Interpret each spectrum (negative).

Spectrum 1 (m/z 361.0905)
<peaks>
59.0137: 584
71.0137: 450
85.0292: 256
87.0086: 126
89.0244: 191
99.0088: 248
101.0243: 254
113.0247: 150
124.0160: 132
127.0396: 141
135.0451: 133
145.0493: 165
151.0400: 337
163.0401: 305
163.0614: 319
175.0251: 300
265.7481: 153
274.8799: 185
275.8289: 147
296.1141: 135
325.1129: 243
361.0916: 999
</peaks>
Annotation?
By mass alone: 151.0400 C8H7O3-, 113.0247 C5H5O3-, 101.0243 C4H5O3-, 99.0088 C4H3O3-, 89.0244 C3H5O3-, 87.0086 C3H3O3-, 71.0137 C3H3O2-, 59.0137 C2H3O2-. Often a marker: 113.0247 (hexuronic acid or hexose fragment), 89.0244 (lactate); isomers are possible. No formula scored well. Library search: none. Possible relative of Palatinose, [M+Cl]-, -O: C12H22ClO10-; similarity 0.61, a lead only. Energy setting: 27.5.

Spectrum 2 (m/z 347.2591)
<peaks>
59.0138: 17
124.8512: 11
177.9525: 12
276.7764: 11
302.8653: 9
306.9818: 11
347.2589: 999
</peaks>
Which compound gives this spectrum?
Ion formula probably C22H35O3-. Energy setting: 27.5.

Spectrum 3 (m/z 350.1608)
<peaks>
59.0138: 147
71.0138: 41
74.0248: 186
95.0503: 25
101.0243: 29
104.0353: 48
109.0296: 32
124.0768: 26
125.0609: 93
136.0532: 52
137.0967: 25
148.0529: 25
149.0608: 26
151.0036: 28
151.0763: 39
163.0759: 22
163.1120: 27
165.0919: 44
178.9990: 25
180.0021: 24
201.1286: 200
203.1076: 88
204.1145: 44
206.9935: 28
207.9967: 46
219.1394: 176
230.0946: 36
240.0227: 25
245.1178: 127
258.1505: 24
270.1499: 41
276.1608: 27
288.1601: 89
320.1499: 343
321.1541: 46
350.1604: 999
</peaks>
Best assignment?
Ion C18H24NO6-, likely [M-H]- of C18H25NO6; structure open. Estimated probability 0.98. Energy setting: 27.5.
Assigned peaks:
- m/z 59.0138 C2H3O2-
- m/z 71.0138 C3H3O2-
- m/z 74.0248 C2H4NO2-
- m/z 95.0503 C6H7O-
- m/z 101.0243 C4H5O3-
- m/z 104.0353 C3H6NO3-
- m/z 109.0296 C6H5O2-
- m/z 124.0768 C7H10NO-
- m/z 125.0609 C7H9O2-
- m/z 136.0532 C8H8O2-•
- m/z 137.0967 C9H13O-
- m/z 149.0608 C9H9O2-
- m/z 151.0763 C9H11O2- loss of C9H13NO4
- m/z 163.0759 C10H11O2- loss of C8H13NO4
- m/z 165.0919 C10H13O2- loss of C8H11NO4
- m/z 201.1286 C14H17O- loss of C4H7NO5
- m/z 203.1076 C13H15O2- loss of C5H9NO4
- m/z 219.1394 C14H19O2- loss of C4H5NO4
- m/z 230.0946 C14H14O3-•
- m/z 258.1505 C16H20NO2- loss of C2H4O4
- m/z 270.1499 C17H20NO2- loss of CH4O4
- m/z 276.1608 C16H22NO3- loss of C2H2O3
- m/z 350.1604 C18H24NO6- precursor
Structure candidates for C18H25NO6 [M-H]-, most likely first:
- CC(C=CC1(O)C(C)=CC(=O)CC1(C)C)=CC(=O)NC(CO)C(=O)O: 0.13
- something else: 0.87

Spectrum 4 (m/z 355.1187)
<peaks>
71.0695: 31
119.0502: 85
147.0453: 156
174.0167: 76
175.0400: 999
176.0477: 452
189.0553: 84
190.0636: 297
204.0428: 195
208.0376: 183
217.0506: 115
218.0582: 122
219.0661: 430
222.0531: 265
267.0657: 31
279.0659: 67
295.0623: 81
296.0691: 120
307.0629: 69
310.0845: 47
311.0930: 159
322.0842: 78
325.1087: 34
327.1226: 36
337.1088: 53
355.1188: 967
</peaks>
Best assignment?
[M-H]- of C20H20O6; a weak lead is Balanophonin, COc1cc(C2Oc3c(OC)cc(C=CC=O)cc3C2CO)ccc1O or something close to it. Estimated probability 0.51. Energy setting: 27.5.
Assigned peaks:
- m/z 119.0502 C8H7O-
- m/z 147.0453 C9H7O2-
- m/z 175.0400 C10H7O3- loss of C10H12O3
- m/z 176.0477 C10H8O3-•
- m/z 189.0553 C11H9O3- loss of C9H10O3
- m/z 190.0636 C11H10O3-•
- m/z 204.0428 C11H8O4-•
- m/z 208.0376 C10H8O5-•
- m/z 217.0506 C12H9O4- loss of C8H10O2
- m/z 218.0582 C12H10O4-•
- m/z 219.0661 C12H11O4- loss of C8H8O2
- m/z 222.0531 C11H10O5-•
- m/z 295.0623 C17H11O5- loss of C3H8O
- m/z 296.0691 C17H12O5-•
- m/z 307.0629 C18H11O5- loss of C2H8O
- m/z 311.0930 C18H15O5- loss of C2H4O
- m/z 337.1088 C20H17O5- loss of H2O
- m/z 355.1188 C20H19O6- precursor
Structure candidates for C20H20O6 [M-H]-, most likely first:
- Balanophonin, COc1cc(C2Oc3c(OC)cc(C=CC=O)cc3C2CO)ccc1O: 0.20
- Melianoninol, COc1ccc2c(c1)C(CO)C(c1cc(O)c(C=CC=O)cc1OC)O2: 0.07
- COc1cc(O)cc(C2Oc3c(OC)cc(C=CC=O)cc3C2CO)c1: 0.04
- COc1cc(C2Oc3c(OC)ccc(C=CC=O)c3C2CO)ccc1O: 0.04
- something else: 0.65

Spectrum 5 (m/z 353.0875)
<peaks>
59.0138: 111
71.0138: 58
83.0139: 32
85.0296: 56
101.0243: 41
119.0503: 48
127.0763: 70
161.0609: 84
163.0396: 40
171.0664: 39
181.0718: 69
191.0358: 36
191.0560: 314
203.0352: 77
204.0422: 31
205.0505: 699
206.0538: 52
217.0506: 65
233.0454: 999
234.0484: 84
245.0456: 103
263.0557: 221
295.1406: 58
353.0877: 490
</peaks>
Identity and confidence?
[M-H]- of C16H18O9; a weak lead is Biflorin, Cc1cc(=O)c2c(O)c(C3OC(CO)C(O)C(O)C3O)c(O)cc2o1 or something close to it. Estimated probability 0.51. Energy setting: 27.5.
Assigned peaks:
- m/z 59.0138 C2H3O2-
- m/z 71.0138 C3H3O2-
- m/z 85.0296 C4H5O2-
- m/z 101.0243 C4H5O3-
- m/z 119.0503 C8H7O-
- m/z 127.0763 C7H11O2-
- m/z 161.0609 C10H9O2- loss of C6H8O7
- m/z 163.0396 C9H7O3- loss of C7H10O6
- m/z 191.0560 C7H11O6- loss of C9H6O3
- m/z 203.0352 C11H7O4- loss of C5H10O5
- m/z 205.0505 C11H9O4- loss of C5H8O5
- m/z 217.0506 C12H9O4- loss of C4H8O5
- m/z 233.0454 C12H9O5- loss of C4H8O4
- m/z 245.0456 C13H9O5- loss of C3H8O4
- m/z 353.0877 C16H17O9- precursor
Structure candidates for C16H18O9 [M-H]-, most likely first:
- Biflorin, Cc1cc(=O)c2c(O)c(C3OC(CO)C(O)C(O)C3O)c(O)cc2o1: 0.25
- Isobiflorin, Cc1cc(=O)c2c(O)cc(O)c(C3OC(CO)C(O)C(O)C3O)c2o1: 0.05
- something else: 0.70

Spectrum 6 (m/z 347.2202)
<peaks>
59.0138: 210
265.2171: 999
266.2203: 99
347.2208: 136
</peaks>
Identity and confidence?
By mass alone: 59.0138 C2H3O2-. No formula scored well. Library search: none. Energy setting: 27.5.

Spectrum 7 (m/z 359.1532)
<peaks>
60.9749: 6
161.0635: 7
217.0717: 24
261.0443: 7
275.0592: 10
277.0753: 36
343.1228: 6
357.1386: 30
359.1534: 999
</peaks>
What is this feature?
Tentative formulas, best first: C17H27O6S- (72% of fragment height). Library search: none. Energy setting: 27.5.

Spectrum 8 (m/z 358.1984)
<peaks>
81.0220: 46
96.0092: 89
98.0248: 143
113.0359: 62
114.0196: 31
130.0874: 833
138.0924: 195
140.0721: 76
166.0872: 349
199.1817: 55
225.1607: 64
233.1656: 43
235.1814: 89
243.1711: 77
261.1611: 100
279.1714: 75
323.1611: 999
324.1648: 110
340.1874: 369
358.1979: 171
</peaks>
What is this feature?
[M-H]- of C16H29N3O6; a weak lead is Asp-Ile-Leu, CCC(C)C(NC(=O)C(N)CC(=O)O)C(=O)NC(CC(C)C)C(=O)O or something close to it. Estimated probability 0.51. Energy setting: 27.5.
Assigned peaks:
- m/z 96.0092 C4H2NO2-
- m/z 98.0248 C4H4NO2-
- m/z 113.0359 C4H5N2O2-
- m/z 130.0874 C6H12NO2-
- m/z 138.0924 C8H12NO-
- m/z 140.0721 C7H10NO2-
- m/z 166.0872 C9H12NO2- loss of C7H16N2O4
- m/z 199.1817 C11H23N2O- loss of C5H5NO5
- m/z 225.1607 C12H21N2O2- loss of C4H7NO4
- m/z 233.1656 C14H21N2O- loss of C2H7NO5
- m/z 235.1814 C14H23N2O- loss of C2H5NO5
- m/z 243.1711 C12H23N2O3- loss of C4H5NO3
- m/z 261.1611 C15H21N2O2- loss of CH7NO4
- m/z 279.1714 C15H23N2O3- loss of CH5NO3
- m/z 323.1611 C16H23N2O5- loss of H2O + NH3
- m/z 358.1979 C16H28N3O6- precursor
Structure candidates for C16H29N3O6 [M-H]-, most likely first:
- Asp-Ile-Leu, CCC(C)C(NC(=O)C(N)CC(=O)O)C(=O)NC(CC(C)C)C(=O)O: 0.08
- Asp-Ile-Ile, CCC(C)C(NC(=O)C(NC(=O)C(N)CC(=O)O)C(C)CC)C(=O)O: 0.06
- Asp-Leu-Ile, CCC(C)C(NC(=O)C(CC(C)C)NC(=O)C(N)CC(=O)O)C(=O)O: 0.06
- something else: 0.80

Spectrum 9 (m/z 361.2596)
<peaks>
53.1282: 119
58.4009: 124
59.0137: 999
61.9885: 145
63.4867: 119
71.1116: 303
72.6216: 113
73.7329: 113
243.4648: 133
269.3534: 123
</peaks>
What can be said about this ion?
Ion formula probably C19H37O6-. Some main peaks are unassigned, so the spectrum may be mixed. Energy setting: 27.5.

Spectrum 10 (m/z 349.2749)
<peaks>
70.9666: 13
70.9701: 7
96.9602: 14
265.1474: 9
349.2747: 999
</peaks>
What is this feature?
Ion formula probably C22H37O3-. Energy setting: 27.5.

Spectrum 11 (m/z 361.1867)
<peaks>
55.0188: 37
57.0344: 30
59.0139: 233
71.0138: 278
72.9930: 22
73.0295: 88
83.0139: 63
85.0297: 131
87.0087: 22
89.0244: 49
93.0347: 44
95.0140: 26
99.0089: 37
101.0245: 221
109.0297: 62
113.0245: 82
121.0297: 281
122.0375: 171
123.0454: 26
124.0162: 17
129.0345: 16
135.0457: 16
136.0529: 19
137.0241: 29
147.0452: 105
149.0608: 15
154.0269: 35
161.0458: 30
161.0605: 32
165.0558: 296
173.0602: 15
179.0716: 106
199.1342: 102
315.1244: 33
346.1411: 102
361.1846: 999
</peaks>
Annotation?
Neutral losses: C6H10O5 to 199.1342. By mass alone: 161.0458 C6H9O5-, 129.0345 C9H5O-, 123.0454 C7H7O2-, 113.0245 C5H5O3-, 109.0297 C6H5O2-, 101.0245 C4H5O3-, 99.0089 C4H3O3-, 95.0140 C5H3O2-, 93.0347 C6H5O-, 89.0244 C3H5O3-, 87.0087 C3H3O3-, 85.0297 C4H5O2-, 83.0139 C4H3O2-, 73.0295 C3H5O2-, 72.9930 C2HO3-, 71.0138 C3H3O2-, 59.0139 C2H3O2-, 57.0344 C3H5O-, 55.0188 C3H3O-. Often a marker: 113.0245 (hexuronic acid or hexose fragment), 89.0244 (lactate); isomers are possible. No formula scored well. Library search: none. Energy setting: 27.5.

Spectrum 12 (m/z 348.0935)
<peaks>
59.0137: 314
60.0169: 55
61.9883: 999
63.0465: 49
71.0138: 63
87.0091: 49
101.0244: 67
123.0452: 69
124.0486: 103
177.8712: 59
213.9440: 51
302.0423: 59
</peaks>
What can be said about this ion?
Ion formula probably C13H18NO10-. Estimated probability 0.64. Energy setting: 27.5.
Assigned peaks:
- m/z 59.0137 C2H3O2-
- m/z 71.0138 C3H3O2-
- m/z 87.0091 C3H3O3-
- m/z 101.0244 C4H5O3-
- m/z 123.0452 C7H7O2-

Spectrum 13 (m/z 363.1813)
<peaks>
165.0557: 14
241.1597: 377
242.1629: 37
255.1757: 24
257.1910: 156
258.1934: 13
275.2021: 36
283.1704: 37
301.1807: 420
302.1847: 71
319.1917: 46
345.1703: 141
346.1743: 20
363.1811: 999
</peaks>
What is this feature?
Ion C20H27O6-, likely [M-H]- of C20H28O6; structure open. Energy setting: 27.5.

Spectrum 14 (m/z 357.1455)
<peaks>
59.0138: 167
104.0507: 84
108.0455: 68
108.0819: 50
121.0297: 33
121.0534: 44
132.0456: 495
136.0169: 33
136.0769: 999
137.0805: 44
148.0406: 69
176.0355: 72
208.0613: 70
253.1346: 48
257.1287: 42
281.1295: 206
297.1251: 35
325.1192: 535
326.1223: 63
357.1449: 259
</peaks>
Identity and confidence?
Ion formula probably C19H21N2O5-. Estimated probability 0.51. Energy setting: 27.5.
Assigned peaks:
- m/z 59.0138 C2H3O2-
- m/z 104.0507 C7H6N-
- m/z 108.0455 C6H6NO-
- m/z 108.0819 C7H10N-
- m/z 132.0456 C8H6NO-
- m/z 136.0769 C8H10NO-
- m/z 148.0406 C8H6NO2-
- m/z 176.0355 C9H6NO3- loss of C10H15NO2
- m/z 208.0613 C10H10NO4- loss of C9H11NO
- m/z 253.1346 C16H17N2O- loss of C3H4O4
- m/z 281.1295 C17H17N2O2- loss of C2H4O3
- m/z 325.1192 C18H17N2O4- loss of CH4O
- m/z 357.1449 C19H21N2O5- precursor

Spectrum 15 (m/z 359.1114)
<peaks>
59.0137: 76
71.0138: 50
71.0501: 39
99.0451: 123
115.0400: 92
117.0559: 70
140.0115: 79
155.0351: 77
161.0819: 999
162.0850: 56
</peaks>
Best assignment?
By mass alone: 117.0559 C5H9O3-, 115.0400 C5H7O3-, 99.0451 C5H7O2-, 59.0137 C2H3O2-. No formula scored well. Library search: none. Energy setting: 27.5.

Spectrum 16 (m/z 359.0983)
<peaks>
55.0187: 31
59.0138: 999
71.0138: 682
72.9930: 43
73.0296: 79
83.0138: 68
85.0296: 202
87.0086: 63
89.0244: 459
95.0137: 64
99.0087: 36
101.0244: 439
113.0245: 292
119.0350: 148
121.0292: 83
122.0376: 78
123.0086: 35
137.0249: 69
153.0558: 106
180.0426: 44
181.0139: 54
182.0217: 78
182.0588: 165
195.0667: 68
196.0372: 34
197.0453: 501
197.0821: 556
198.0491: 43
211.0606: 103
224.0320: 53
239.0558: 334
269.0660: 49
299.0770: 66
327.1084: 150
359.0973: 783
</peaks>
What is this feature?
[M-H]- of C15H20O10; a weak lead is COc1cc(C(=O)OCC2OC(O)C(O)C(O)C2O)cc(OC)c1O or something close to it. Estimated probability 0.63. Energy setting: 27.5.
Assigned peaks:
- m/z 59.0138 C2H3O2-
- m/z 71.0138 C3H3O2-
- m/z 72.9930 C2HO3-
- m/z 73.0296 C3H5O2-
- m/z 83.0138 C4H3O2-
- m/z 85.0296 C4H5O2-
- m/z 87.0086 C3H3O3-
- m/z 89.0244 C3H5O3-
- m/z 95.0137 C5H3O2-
- m/z 101.0244 C4H5O3-
- m/z 113.0245 C5H5O3-
- m/z 119.0350 C4H7O4-
- m/z 121.0292 C7H5O2-
- m/z 137.0249 C7H5O3-
- m/z 153.0558 C8H9O3-
- m/z 181.0139 C8H5O5- loss of C7H14O5
- m/z 182.0588 C9H10O4-•
- m/z 195.0667 C10H11O4- loss of C5H8O6
- m/z 197.0453 C9H9O5- loss of C6H10O5
- m/z 197.0821 C10H13O4- loss of C5H6O6
- m/z 239.0558 C11H11O6- loss of C4H8O4
- m/z 359.0973 C15H19O10- precursor
Structure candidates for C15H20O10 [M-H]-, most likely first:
- COc1cc(C(=O)OCC2OC(O)C(O)C(O)C2O)cc(OC)c1O: 0.63
- something else: 0.37

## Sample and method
Study organism: Arundina graminifolia
MS platform: Q Exactive
Title: Reference metabolome of Arundina graminifolia, several tissues, redundant spectra removed
